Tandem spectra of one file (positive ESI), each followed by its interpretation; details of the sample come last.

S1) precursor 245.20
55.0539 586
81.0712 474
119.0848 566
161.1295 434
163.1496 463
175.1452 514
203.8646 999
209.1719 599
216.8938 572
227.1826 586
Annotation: Reads as inorganic or metal-containing ion. A better scan would help confirm this. Estimated probability 0.78. Eluted at 1077 s.

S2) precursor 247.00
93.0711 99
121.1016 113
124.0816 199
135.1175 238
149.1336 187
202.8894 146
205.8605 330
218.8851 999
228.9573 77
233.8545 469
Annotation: Reads as inorganic or metal-containing ion. Estimated probability 0.80. Eluted at 1077 s.

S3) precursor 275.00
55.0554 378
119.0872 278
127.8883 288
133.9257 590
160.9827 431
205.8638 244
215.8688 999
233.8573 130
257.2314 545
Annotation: Reads as inorganic or metal-containing ion. A better scan would help confirm this. Estimated probability 0.78. Eluted at 1077 s.

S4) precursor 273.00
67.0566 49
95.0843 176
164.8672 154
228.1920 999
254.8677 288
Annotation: Reads as inorganic or metal-containing ion. A better scan would help confirm this. Estimated probability 0.78. Eluted at 1077 s.

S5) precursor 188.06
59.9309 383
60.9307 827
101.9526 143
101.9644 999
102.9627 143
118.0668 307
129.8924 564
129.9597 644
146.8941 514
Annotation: Reads as inorganic or metal-containing ion. Estimated probability 0.80. Eluted at 1078 s.

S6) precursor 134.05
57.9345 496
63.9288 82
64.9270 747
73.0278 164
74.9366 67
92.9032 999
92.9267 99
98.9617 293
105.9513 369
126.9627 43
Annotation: Reads as inorganic or metal-containing ion. Estimated probability 0.80. Eluted at 1078 s.

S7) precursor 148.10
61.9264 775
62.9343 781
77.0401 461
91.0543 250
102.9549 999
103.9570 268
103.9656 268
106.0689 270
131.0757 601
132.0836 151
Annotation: Reads as inorganic or metal-containing ion. Estimated probability 0.80. Eluted at 1078 s.

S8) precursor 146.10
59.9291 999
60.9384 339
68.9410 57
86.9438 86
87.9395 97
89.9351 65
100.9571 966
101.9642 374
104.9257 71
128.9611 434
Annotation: Reads as inorganic or metal-containing ion. Estimated probability 0.80. Eluted at 1079 s.

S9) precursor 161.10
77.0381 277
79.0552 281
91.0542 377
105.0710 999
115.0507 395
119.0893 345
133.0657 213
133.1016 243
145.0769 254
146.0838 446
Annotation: Formula: undetermined. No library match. Eluted at 1079 s.

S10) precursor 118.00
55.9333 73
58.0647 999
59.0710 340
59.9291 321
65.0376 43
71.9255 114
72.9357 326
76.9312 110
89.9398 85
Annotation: Reads as inorganic or metal-containing ion. A better scan would help confirm this. Estimated probability 0.78. Eluted at 1079 s.

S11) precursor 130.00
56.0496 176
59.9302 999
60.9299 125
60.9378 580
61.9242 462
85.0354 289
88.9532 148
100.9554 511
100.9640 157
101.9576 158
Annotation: Reads as inorganic or metal-containing ion. Estimated probability 0.80. Eluted at 1079 s.

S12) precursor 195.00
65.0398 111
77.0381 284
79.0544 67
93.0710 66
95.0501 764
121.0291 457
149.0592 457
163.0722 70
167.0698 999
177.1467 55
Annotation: Formula: undetermined. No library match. Eluted at 1079 s.

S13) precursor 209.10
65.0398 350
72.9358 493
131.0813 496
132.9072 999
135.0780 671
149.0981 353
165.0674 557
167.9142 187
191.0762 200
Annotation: Reads as inorganic or metal-containing ion. A better scan would help confirm this. Estimated probability 0.78. Eluted at 1080 s.

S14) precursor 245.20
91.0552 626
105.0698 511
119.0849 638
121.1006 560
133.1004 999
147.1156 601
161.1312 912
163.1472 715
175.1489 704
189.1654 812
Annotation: Reads as inorganic or metal-containing ion. A better scan would help confirm this. Estimated probability 0.78. Eluted at 1080 s.

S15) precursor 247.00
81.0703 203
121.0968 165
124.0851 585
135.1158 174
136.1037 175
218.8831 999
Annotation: Reads as inorganic or metal-containing ion. A better scan would help confirm this. Estimated probability 0.78. Eluted at 1080 s.

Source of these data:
Organism or sample type: Mus musculus
Instrument: ABI Sciex 5600 TripleTOF
Run details: material: serum; treatment: none (chow diet); genotype: Ahr heterozygous (Ahr+/-); chromatography: Reversed phase; ACQUITY UPLC BEH C18 (100 x 2.1mm,1.7um)
Data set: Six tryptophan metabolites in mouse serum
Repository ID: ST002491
